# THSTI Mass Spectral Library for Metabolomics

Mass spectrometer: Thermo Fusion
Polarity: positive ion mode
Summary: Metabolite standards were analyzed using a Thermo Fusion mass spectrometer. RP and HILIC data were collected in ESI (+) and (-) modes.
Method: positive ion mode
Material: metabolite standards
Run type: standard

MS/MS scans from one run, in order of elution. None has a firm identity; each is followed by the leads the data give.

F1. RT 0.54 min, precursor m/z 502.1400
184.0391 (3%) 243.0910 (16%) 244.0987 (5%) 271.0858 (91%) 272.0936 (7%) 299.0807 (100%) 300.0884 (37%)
Ranked ion formulas (unconfirmed): C30H20N3O5+ (score 0.38, explains 97%). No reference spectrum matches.

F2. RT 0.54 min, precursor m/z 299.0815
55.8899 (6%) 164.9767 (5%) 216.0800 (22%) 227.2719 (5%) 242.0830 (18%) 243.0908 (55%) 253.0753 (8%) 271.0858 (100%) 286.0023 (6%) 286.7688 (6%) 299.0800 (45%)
Neutral losses: CO to 271.0858. Tentative composition C19H11N2O2+.
Ranked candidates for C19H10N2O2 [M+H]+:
Calothrixin b, O=C1c2[nH]c3ccccc3c2C(=O)c2cnc3ccccc3c21 0.30
O=C1c2cnc3ccccc3c2C(=O)c2c1[nH]c1ccccc21 0.13
O=C1c2cc(O)ccc2-c2nc3ccccc3c3ccnc1c23 0.04
not listed 0.53

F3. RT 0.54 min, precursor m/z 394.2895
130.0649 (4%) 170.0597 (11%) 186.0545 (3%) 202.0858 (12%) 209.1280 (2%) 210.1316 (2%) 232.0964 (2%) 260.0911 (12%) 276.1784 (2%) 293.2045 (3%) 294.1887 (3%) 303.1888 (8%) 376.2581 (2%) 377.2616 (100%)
Neutral losses: NH3 to 377.2616. Tentative composition C21H37N4O3+. What was isolated is the M+1 isotope of that ion.

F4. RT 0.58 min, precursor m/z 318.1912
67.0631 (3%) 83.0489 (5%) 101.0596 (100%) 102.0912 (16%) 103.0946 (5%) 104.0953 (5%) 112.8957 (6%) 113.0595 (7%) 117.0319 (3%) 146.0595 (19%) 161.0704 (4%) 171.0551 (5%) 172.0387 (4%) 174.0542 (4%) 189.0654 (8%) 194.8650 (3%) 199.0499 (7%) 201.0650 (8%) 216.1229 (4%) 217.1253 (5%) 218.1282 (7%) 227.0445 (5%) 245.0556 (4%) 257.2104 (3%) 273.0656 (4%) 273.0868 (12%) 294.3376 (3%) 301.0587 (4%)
Ion C15H28NO6+, likely [M+H]+ of C15H27NO6; structure open.

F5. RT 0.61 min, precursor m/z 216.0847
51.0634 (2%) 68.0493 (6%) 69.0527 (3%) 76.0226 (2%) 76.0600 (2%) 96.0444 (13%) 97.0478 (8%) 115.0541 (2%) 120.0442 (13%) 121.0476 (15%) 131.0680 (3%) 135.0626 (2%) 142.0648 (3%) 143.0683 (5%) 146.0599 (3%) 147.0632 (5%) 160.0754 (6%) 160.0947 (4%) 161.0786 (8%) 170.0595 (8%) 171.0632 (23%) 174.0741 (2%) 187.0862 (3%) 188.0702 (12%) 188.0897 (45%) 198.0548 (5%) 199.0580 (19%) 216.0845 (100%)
Neutral losses: NH3 to 199.0580, CO to 188.0897, CH3NO to 171.0632. Ion formula C12H11N2O2+; adduct and structure open. What was isolated is the M+1 isotope of that ion.

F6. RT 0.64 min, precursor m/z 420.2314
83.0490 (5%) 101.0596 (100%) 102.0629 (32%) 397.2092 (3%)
Tentative composition C22H34N3O3S+.

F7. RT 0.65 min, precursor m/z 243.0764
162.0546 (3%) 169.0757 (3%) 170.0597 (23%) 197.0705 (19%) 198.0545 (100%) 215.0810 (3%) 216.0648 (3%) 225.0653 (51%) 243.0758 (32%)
Neutral losses: H2O to 225.0653, CH3NO to 198.0545, CH2O2 to 197.0705. [M+H]+ of C13H10N2O3; best candidate, uncertain: CC1=C(C#N)C2(O)C(=O)c3ccccc3C2(O)N1.
Ranked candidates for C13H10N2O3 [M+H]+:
CC1=C(C#N)C2(O)C(=O)c3ccccc3C2(O)N1 0.64
5,6-dihydroxy-3-(1H-pyrrol-2-ylmethylidene)-1H-indol-2-one, O=C1Nc2cc(O)c(O)cc2C1=Cc1ccc[nH]1 0.07
2-amino-9-(hydroxymethyl)phenoxazin-3-one, Nc1cc2nc3c(CO)cccc3oc-2cc1=O 0.03
Cc1cc2c(c(=O)[nH]1)C(=O)OC2=Cc1ccc[nH]1 0.03
not listed 0.23

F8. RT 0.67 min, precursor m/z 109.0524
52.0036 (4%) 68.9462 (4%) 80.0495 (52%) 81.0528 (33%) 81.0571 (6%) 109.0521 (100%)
Neutral losses: CO to 81.0571. By mass alone: 80.0495 C5H6N+. No confident formula. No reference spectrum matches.

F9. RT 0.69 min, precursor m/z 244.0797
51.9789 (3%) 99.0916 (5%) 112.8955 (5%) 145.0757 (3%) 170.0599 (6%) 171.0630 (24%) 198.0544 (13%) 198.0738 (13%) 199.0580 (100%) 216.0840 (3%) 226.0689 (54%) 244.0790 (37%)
Neutral losses: H2O to 226.0689, CH3NO to 199.0580, CH2O2 to 198.0738. Tentative composition C13H11N2O3+. What was isolated is the M+1 isotope of that ion.

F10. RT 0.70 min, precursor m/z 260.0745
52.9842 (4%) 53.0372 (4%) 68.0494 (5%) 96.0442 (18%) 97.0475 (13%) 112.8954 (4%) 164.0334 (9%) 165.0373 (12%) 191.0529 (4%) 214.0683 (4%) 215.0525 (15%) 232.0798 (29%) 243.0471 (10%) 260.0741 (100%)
Neutral losses: NH3 to 243.0471, CO to 232.0798, CH3NO to 215.0525, CH2O2 to 214.0683. Tentative composition C13H11N2O4+. What was isolated is the M+1 isotope of that ion.

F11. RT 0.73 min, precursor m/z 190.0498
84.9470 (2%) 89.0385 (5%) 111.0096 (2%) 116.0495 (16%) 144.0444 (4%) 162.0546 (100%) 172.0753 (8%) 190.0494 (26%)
Neutral losses: CO to 162.0546, C2H2O3 to 116.0495. Fragments: 162.0546 C9H8NO2+, 144.0444 C9H6NO+, 116.0495 C8H6N+, 89.0385 C7H5+. [M+H]+ of C10H7NO3, probably Kynurenic acid, O=C(O)c1cc(=O)c2ccccc2[nH]1.
Ranked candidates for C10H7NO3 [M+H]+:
Kynurenic acid, O=C(O)c1cc(=O)c2ccccc2[nH]1 0.80
8-hydroxy-2-quinolinecarboxylic acid, O=C(O)c1ccc2cccc(O)c2n1 0.03
not listed 0.17

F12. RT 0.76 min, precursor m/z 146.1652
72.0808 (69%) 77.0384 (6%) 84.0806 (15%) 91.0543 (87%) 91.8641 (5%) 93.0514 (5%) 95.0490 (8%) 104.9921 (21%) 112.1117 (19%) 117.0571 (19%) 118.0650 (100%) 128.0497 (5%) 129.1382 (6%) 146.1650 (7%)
Ion formula C7H20N3+; adduct and structure open. A better scan would help confirm this. Much of the strong signal is not assigned to this ion.

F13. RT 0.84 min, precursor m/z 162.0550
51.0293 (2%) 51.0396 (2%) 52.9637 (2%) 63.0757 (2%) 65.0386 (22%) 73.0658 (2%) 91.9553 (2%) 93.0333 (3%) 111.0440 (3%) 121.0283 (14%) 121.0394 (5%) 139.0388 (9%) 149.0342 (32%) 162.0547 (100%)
Assigned ions: 121.0283 C7H5O2+, 93.0333 C6H5O+, 65.0386 C5H5+. Ion formula C9H8NO2+; adduct and structure open.

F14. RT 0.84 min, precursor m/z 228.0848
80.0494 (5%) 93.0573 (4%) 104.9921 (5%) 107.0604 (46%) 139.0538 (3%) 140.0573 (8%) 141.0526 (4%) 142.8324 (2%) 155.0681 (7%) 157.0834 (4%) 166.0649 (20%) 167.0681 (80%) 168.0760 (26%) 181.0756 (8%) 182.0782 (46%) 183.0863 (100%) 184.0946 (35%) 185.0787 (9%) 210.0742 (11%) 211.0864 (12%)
Neutral losses: H2O to 210.0742, CO2 to 184.0946, CH2O2 to 182.0782. Ion formula C13H11N2O2+; adduct and structure open. What was isolated is the M+1 isotope of that ion.

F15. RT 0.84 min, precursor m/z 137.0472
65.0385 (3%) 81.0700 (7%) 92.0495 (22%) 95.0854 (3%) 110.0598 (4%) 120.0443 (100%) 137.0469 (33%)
By mass alone: 92.0495 C6H6N+. No confident formula. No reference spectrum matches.
